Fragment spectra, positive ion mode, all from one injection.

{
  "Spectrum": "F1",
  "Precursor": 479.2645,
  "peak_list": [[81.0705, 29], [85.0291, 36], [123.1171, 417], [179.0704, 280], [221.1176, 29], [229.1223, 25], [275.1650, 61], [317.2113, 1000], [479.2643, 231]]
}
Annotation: Likely formula C26H38O8 ([M+H]+, ion C26H39O8+). Energy setting: 27.5.
Chance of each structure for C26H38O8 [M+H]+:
- C=C1CC23CCC4C(C)(C(=O)O)CC=CC4(C)C2CCC1(OC1OC(CO)C(O)C(O)C1O)C3, p=5%
- Virescenoside t, C=CC1(C)CCC2=C(C1)C(=O)CC1C(C)(COC3OC(CO)C(O)C(O)C3O)C(=O)CCC21C, p=5%
- something else, p=90%
Peaks:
- 123.1171 C9H15+
- 179.0704 C10H11O3+
- 275.1650 C17H23O3+
- 317.2113 C20H29O3+
- 479.2643 C26H39O8+ precursor

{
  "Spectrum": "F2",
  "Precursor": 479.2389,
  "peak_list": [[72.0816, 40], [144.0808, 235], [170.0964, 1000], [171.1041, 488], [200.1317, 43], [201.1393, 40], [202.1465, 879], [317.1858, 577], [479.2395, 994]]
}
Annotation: Formula candidates: C24H35N2O8+ 0.58. Assuming C24H35N2O8+: fragment formulas: 317.1858 C18H25N2O3+, 201.1393 C13H17N2+, 170.0964 C12H12N+, 144.0808 C10H10N+, 72.0816 C4H10N+. Losses from the precursor: C6H10O5 to 317.1858. Energy setting: 27.5.

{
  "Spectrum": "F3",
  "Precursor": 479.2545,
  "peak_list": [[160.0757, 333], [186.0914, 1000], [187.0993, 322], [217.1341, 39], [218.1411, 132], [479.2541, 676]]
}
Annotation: Tentative composition C28H35N2O5+. Energy setting: 27.5.
Peaks:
- 160.0757 C10H10NO+
- 186.0914 C12H12NO+
- 187.0993 C12H13NO+•
- 218.1411 C13H18N2O+•
- 479.2541 C28H35N2O5+ precursor

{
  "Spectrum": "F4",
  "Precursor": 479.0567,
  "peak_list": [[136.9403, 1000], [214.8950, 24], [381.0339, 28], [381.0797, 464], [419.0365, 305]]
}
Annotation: Likely inorganic or metal-containing ion. Energy setting: 27.5.

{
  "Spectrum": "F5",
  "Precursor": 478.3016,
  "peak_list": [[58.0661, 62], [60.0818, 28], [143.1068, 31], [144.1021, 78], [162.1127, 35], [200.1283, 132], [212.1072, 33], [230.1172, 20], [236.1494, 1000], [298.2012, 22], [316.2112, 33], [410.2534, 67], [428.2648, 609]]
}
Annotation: Formula candidates: C23H44NO9+ 0.87. Assuming C23H44NO9+: main product ions: 428.2648 C22H38NO7+, 410.2534 C22H36NO6+, 236.1494 C10H22NO5+, 200.1283 C10H18NO3+. Energy setting: 27.5.

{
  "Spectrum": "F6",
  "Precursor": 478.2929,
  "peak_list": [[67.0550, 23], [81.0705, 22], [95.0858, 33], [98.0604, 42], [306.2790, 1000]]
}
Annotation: Tentatively GP-NAE 18:2, CCCCCC=CCC=CCCCCCCCC(=O)NCCOP(=O)(O)OCC(O)CO or a related isomer (C23H44NO7P, [M+H]+). Energy setting: 27.5.
Chance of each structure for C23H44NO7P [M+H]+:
- GP-NAE 18:2, CCCCCC=CCC=CCCCCCCCC(=O)NCCOP(=O)(O)OCC(O)CO, p=66%
- something else, p=34%
Peaks:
- 98.0604 C5H8NO+
- 306.2790 C20H36NO+

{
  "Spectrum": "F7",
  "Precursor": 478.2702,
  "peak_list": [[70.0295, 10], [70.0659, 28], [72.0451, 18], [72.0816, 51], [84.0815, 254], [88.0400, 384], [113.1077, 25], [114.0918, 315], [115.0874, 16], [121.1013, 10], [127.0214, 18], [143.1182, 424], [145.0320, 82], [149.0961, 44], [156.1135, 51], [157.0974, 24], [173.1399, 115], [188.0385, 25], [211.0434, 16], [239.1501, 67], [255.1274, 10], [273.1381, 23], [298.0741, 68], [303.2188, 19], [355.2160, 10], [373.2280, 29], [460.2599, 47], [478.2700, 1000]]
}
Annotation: Formula candidates: C20H40N5O6S+ 0.29. Losses from the precursor: H2O to 460.2599. By mass alone: 173.1399 C7H17N4O+, 157.0974 C7H13N2O2+, 156.1135 C7H14N3O+, 149.0961 C10H13O+, 143.1182 C7H15N2O+, 114.0918 C6H12NO+, 113.1077 C6H13N2+, 88.0400 C3H6NO2+. Energy setting: 27.5.

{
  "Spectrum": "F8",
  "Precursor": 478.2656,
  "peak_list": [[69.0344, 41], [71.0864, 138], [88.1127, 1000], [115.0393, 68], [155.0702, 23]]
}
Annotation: Formula candidates: C22H40NO10+ 0.57. Assuming C22H40NO10+: fragments: 115.0393 C5H7O3+, 71.0864 C5H11+, 69.0344 C4H5O+. Energy setting: 27.5.

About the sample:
Species named by the depositors: Selaginella moellendorffii
MS platform: Q Exactive
Study: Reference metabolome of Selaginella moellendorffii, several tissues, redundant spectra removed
